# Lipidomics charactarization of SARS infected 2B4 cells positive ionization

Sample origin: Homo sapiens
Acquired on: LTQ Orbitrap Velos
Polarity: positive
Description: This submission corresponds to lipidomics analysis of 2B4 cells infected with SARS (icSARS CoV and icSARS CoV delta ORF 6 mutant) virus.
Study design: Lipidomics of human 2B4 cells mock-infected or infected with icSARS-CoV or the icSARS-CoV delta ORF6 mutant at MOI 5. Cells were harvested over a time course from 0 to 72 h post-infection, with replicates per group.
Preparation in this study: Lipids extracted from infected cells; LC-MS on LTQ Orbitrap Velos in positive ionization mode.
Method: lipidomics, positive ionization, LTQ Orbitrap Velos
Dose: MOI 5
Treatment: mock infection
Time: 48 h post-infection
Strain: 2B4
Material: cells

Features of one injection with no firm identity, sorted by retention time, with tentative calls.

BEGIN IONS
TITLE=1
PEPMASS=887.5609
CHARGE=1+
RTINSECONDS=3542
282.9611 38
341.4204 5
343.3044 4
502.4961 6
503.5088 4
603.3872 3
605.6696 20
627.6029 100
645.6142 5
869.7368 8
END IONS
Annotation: Ion formula probably C47H84O13P+. This scan alone may not settle the call.

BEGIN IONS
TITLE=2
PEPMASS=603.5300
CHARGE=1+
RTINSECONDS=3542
93.0699 19 C7H9+
95.0854 100 C7H11+
97.1011 45 C7H13+
107.0855 18 C8H11+
109.1010 63 C8H13+
111.0802 5 C7H11O+
111.1166 23 C8H15+
121.1010 50 C9H13+
123.1166 28 C9H15+
133.1011 5 C10H13+
135.1166 44 C10H15+
137.1322 13 C10H17+
149.1322 25 C11H17+
151.1479 8 C11H19+
153.1274 6 C10H17O+
163.1477 12 C12H19+
165.1634 7 C12H21+
177.1632 5 C13H21+
247.2418 13 C18H31+
265.2520 29 C18H33O+
266.2839 7
603.5347 73 precursor
END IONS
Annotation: Ion C39H71O4+, likely [M+H-H2O]+ of C39H72O5; structure open. Class: Glycerolipids.

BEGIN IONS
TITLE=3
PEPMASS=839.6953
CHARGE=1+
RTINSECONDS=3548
146.9816 30 C2H5NaO4P+
184.0731 9
634.6492 9 C42H84NO2+
655.6168 8
656.6310 100
780.6236 34 C44H88NNaO6P+
839.7000 6 precursor
END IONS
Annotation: Ion C47H97N2NaO6P+, likely [M+Na]+ of C47H97N2O6P; structure open. Class: Sphingolipids.

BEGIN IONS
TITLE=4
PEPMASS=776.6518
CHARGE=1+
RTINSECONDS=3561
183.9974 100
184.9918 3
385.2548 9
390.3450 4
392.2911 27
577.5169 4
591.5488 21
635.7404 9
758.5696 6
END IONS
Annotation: Ion formula C44H91NO7P+; adduct and structure open. This scan alone may not settle the call. Much of the strong signal is not assigned to this ion.

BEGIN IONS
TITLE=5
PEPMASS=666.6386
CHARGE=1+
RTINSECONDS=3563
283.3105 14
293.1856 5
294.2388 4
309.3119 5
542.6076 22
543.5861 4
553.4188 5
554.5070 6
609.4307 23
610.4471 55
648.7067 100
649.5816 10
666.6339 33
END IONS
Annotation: Ion formula probably C42H84NO4+. Much of the strong signal is not assigned to this ion.

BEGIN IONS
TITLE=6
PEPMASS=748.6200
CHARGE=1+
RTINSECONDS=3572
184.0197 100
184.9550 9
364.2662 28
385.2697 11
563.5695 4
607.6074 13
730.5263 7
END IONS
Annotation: Ion formula probably C42H87NO7P+. This scan alone may not settle the call. Much of the strong signal is not assigned to this ion.

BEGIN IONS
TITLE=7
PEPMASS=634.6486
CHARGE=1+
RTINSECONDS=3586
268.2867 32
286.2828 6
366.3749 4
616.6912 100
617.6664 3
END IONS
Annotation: Ion formula probably C42H84NO2+. This scan alone may not settle the call. Much of the strong signal is not assigned to this ion.

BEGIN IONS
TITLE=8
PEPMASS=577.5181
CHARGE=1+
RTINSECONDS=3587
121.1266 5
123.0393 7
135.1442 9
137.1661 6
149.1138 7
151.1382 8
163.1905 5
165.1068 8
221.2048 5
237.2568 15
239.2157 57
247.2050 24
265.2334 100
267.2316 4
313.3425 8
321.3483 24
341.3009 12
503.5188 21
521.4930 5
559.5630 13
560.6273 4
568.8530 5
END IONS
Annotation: Ion formula C37H69O4+; adduct and structure open. This scan alone may not settle the call.

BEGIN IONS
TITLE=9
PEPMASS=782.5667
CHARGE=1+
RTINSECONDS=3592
184.0361 23
509.5121 3
523.4672 3
599.5580 18 C37H75O5+
641.6317 5
657.7255 19
658.7173 8
723.5532 100
END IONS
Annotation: Ion formula probably C42H82NNaO8P+. Class: Glycerophospholipids. This scan alone may not settle the call.

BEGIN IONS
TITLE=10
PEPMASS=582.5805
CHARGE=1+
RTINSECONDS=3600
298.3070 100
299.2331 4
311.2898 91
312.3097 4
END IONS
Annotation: Ion formula C37H76NO3+; adduct and structure open. This scan alone may not settle the call.

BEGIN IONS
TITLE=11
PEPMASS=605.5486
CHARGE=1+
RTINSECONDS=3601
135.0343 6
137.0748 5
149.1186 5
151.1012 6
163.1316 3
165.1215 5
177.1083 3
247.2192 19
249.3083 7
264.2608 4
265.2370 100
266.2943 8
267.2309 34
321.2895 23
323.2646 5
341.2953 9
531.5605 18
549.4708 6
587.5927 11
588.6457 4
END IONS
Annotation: Ion formula probably C39H73O4+.

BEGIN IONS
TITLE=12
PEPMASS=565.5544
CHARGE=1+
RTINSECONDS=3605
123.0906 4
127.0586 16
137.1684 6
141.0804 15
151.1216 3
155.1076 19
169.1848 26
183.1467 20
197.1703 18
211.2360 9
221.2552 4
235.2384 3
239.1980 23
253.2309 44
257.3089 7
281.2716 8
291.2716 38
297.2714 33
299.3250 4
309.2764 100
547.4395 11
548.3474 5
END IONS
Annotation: Ion formula probably C37H73O3+. This ion alone may not settle the call. Much of the strong signal is not assigned to this ion.

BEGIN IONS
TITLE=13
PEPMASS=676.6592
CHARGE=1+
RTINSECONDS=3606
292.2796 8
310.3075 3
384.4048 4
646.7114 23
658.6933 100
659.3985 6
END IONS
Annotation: Ion formula C44H86NO3+; adduct and structure open. This scan alone may not settle the call. Much of the strong signal is not assigned to this ion.

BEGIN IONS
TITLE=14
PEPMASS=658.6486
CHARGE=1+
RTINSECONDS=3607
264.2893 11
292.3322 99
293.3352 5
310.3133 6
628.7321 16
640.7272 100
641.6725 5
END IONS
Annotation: Ion formula C44H84NO2+; adduct and structure open. This scan alone may not settle the call. Much of the strong signal is not assigned to this ion.

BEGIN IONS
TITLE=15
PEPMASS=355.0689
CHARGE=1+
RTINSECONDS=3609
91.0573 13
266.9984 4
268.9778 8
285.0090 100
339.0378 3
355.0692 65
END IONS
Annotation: Likely siloxane background ion.
